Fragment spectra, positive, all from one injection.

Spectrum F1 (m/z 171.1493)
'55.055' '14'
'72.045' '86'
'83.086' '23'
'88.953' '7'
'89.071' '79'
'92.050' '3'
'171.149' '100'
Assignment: Tentatively 3-Cyclohexyl-1,1-dimethylurea, CN(C)C(=O)NC1CCCCC1 (C9H18N2O, [M+H]+). Elutes at 8.0 min.
Structure candidates for C9H18N2O [M+H]+, most likely first: 3-Cyclohexyl-1,1-dimethylurea, CN(C)C(=O)NC1CCCCC1 (0.55); something else (0.45)
Assigned peaks: 55.055 C4H7+; 72.045 C3H6NO+ (loss of C6H13N); 83.086 C6H11+ (loss of C3H8N2O); 89.071 C3H9N2O+ (loss of C6H10); 171.149 C9H19N2O+ (precursor)

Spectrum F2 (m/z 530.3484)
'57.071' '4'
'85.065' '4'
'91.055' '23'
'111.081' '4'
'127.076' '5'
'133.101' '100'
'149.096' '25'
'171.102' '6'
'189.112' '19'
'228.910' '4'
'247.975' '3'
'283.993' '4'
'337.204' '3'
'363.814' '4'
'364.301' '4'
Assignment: C31H48NO6+; most likely C31H44O6 as [M+NH4]+. No structure assigned. Likely class: Benzene and substituted derivatives. Elutes at 8.0 min.
Assigned peaks: 57.071 C4H9+; 85.065 C5H9O+; 91.055 C7H7+; 127.076 C7H11O2+; 133.101 C10H13+; 149.096 C10H13O+; 171.102 C9H15O3+; 189.112 C9H17O4+

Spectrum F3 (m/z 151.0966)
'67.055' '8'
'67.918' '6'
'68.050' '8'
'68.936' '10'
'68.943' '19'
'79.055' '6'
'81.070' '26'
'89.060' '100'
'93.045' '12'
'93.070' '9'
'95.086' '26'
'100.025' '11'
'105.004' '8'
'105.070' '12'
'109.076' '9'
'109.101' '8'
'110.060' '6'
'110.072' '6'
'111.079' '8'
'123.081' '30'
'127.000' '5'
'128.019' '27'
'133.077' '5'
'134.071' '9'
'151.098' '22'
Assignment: [M+H]+ of C6H14O4, probably Triethylene glycol, OCCOCCOCCO. Elutes at 8.0 min.

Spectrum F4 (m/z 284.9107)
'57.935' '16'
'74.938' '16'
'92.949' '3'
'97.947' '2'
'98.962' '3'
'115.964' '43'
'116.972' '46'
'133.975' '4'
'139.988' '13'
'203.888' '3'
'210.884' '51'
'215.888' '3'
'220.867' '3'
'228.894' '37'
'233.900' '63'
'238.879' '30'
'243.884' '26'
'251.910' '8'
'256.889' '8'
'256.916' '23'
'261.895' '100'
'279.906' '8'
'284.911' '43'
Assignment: Reads as inorganic or metal-containing ion. Elutes at 8.1 min.

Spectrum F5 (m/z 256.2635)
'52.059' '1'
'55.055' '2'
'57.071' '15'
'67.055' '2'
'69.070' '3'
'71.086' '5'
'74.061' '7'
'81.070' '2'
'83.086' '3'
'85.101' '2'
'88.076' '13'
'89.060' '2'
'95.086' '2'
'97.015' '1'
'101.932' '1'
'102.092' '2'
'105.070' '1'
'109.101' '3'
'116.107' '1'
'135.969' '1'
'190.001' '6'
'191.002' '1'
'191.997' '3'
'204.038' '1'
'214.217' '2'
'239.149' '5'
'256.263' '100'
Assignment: [M+H]+ of C16H33NO; probably Palmitamide, CCCCCCCCCCCCCCCC(N)=O or a near isomer. Likely class: Fatty Acyls. Elutes at 8.1 min.
Structure candidates for C16H33NO [M+H]+, most likely first: Palmitamide, CCCCCCCCCCCCCCCC(N)=O (0.71); something else (0.29)
Assigned peaks: 55.055 C4H7+; 57.071 C4H9+; 67.055 C5H7+; 69.070 C5H9+; 71.086 C5H11+; 74.061 C3H8NO+; 81.070 C6H9+; 83.086 C6H11+; 85.101 C6H13+; 88.076 C4H10NO+; 95.086 C7H11+; 102.092 C5H12NO+; 109.101 C8H13+; 116.107 C6H14NO+; 214.217 C13H28NO+ (loss of C3H6); 256.263 C16H34NO+ (precursor)

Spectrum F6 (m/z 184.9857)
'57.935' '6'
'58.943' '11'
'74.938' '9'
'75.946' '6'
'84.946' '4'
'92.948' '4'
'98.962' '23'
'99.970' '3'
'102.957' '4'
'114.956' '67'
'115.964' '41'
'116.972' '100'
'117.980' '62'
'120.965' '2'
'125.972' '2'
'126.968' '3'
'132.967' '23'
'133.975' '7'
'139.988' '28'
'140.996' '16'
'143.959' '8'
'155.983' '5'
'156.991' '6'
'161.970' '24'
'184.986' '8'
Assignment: Reads as inorganic or metal-containing ion. Elutes at 8.1 min.

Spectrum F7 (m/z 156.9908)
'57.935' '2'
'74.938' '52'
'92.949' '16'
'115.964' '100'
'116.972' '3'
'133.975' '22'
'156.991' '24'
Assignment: Reads as inorganic or metal-containing ion. Elutes at 8.1 min.

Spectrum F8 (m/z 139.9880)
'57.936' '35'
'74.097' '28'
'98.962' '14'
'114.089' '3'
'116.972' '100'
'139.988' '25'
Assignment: Reads as inorganic or metal-containing ion. This scan alone may not settle the call. Elutes at 8.1 min.

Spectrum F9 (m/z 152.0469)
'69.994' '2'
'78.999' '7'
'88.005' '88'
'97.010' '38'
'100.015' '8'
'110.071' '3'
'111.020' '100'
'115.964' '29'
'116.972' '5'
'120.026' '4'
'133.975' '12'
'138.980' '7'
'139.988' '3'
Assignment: Best ion formula, uncertain: C6H11KNO+. Another ion of the same compound would help confirm this. Much of the strong signal is not assigned to this ion. Elutes at 8.1 min.

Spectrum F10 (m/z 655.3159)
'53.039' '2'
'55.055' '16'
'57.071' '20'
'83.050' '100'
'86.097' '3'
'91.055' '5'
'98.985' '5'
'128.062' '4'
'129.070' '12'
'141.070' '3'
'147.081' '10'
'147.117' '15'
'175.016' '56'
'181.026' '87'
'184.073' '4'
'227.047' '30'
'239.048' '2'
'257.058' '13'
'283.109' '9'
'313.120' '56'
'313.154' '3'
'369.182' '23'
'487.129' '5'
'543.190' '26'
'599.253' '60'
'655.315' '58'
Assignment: Best ion formula, uncertain: C33H53O9P2+. Elutes at 8.2 min.
Structure candidates for C33H52O9P2 [M+H]+, most likely first: CC(C)(C)c1ccc(OP(=O)(O)OCC2(CO)COP(=O)(Oc3ccc(C(C)(C)C)cc3C(C)(C)C)OC2)c(C(C)(C)C)c1 (in silico) (0.13); something else (0.87)
Assigned peaks: 55.055 C4H7+; 57.071 C4H9+; 83.050 C5H7O+; 91.055 C7H7+; 98.985 H4O4P+; 129.070 C10H9+; 147.081 C10H11O+; 147.117 C11H15+; 175.016 C6H8O4P+; 181.026 C5H10O5P+; 227.047 C10H12O4P+; 257.058 C11H14O5P+; 313.120 C15H22O5P+; 487.129 C21H29O9P2+; 599.253 C29H45O9P2+ (loss of C4H8); 655.315 C33H53O9P2+ (precursor)

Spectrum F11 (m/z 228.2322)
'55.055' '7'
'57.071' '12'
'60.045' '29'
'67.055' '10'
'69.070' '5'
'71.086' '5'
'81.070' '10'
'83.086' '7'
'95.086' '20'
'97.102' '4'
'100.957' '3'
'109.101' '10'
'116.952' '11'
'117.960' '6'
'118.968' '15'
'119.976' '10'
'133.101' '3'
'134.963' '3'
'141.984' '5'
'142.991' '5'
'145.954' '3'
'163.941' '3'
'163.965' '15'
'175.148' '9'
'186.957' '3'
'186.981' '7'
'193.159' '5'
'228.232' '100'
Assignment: C14H30NO+; most likely C14H29NO as [M+H]+. No structure assigned. Elutes at 8.2 min.
Structure candidates for C14H29NO [M+H]+, most likely first: Tetradecanamide, CCCCCCCCCCCCCC(N)=O (0.15); N-dodecylacetamide, CCCCCCCCCCCCNC(C)=O (0.07); something else (0.78)
Assigned peaks: 55.055 C4H7+; 57.071 C4H9+; 60.045 C2H6NO+; 67.055 C5H7+; 69.070 C5H9+; 71.086 C5H11+; 81.070 C6H9+; 83.086 C6H11+; 95.086 C7H11+; 97.102 C7H13+; 109.101 C8H13+; 228.232 C14H30NO+ (precursor)

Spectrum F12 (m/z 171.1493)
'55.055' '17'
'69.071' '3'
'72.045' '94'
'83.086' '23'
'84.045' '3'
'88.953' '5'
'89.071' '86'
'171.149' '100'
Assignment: Tentatively 3-Cyclohexyl-1,1-dimethylurea, CN(C)C(=O)NC1CCCCC1 (C9H18N2O, [M+H]+). Elutes at 8.2 min.
Structure candidates for C9H18N2O [M+H]+, most likely first: 3-Cyclohexyl-1,1-dimethylurea, CN(C)C(=O)NC1CCCCC1 (0.55); something else (0.45)
Assigned peaks: 55.055 C4H7+; 72.045 C3H6NO+ (loss of C6H13N); 83.086 C6H11+ (loss of C3H8N2O); 89.071 C3H9N2O+ (loss of C6H10); 171.149 C9H19N2O+ (precursor)

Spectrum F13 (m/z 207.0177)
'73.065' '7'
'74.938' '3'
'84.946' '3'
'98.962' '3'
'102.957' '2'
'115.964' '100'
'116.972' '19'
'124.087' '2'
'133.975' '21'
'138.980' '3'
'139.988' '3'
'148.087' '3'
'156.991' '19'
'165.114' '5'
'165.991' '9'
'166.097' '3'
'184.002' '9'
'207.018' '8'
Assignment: Reads as inorganic or metal-containing ion. Elutes at 8.2 min.

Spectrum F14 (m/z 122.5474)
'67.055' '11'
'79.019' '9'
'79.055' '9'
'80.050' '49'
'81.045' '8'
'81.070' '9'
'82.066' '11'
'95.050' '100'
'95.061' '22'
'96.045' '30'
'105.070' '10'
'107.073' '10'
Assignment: Formula: undetermined. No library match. Elutes at 8.2 min.

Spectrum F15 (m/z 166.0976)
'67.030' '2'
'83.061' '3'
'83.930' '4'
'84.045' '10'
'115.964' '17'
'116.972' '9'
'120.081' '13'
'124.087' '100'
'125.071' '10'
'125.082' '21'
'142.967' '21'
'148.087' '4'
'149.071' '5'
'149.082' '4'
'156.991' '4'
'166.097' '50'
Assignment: Best ion formula, uncertain: C8H12N3O+. Elutes at 8.2 min.
Structure candidates for C8H11N3O [M+H]+, most likely first: N-(4,6-dimethylpyrimidin-2-yl)acetamide, CC(=O)Nc1nc(C)cc(C)n1 (0.04); 1-(4,6-dimethyl-1,3,5-triazin-2-yl)propan-2-one, CC(=O)Cc1nc(C)nc(C)n1 (0.03); N-(2,6-dimethylpyrimidin-4-yl)acetamide, CC(=O)Nc1cc(C)nc(C)n1 (in silico) (0.03); something else (0.90)
Assigned peaks: 84.045 C4H6NO+ (loss of C4H6N2); 124.087 C6H10N3+ (loss of C2H2O); 125.071 C6H9N2O+ (loss of C2H3N); 148.087 C8H10N3+ (loss of H2O); 149.071 C8H9N2O+ (loss of NH3); 166.097 C8H12N3O+ (precursor)

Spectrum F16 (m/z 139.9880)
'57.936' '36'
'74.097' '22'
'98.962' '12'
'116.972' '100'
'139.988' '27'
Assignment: Reads as inorganic or metal-containing ion. This scan alone may not settle the call. Elutes at 8.3 min.

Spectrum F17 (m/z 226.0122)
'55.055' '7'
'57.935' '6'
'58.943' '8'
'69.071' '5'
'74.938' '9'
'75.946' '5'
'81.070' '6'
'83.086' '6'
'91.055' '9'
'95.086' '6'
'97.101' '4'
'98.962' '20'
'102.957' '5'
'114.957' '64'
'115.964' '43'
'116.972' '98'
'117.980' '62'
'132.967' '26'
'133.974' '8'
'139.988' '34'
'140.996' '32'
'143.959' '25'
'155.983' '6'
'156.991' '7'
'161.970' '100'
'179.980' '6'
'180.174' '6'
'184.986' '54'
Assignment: Reads as inorganic or metal-containing ion. Elutes at 8.3 min.

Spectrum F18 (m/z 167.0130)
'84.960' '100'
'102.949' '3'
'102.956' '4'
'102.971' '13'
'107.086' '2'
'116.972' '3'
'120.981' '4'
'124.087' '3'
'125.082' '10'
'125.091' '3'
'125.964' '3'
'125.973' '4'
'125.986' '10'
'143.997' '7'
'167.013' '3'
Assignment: Reads as inorganic or metal-containing ion. Elutes at 8.3 min.

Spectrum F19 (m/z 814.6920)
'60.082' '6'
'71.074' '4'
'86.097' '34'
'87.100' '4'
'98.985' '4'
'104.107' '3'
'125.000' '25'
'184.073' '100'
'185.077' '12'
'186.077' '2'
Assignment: Lipid SM 42:2;O2 (C47H93N2O6P, [M+H]+); chains and positions are not fixed. The selected precursor is its M+1 isotope peak. Elutes at 8.3 min.

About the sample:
Acquired on: Q Exactive
Preparation in this study: Plasma extracted with 100% methanol with sulfadimethoxine and sulfachloropyridazine internal standards; reverse phase polar C18 column; Q Exactive, electrospray positive mode.
This injection: method: polar C18, positive mode, Q Exactive; run type: pooled QC
Project: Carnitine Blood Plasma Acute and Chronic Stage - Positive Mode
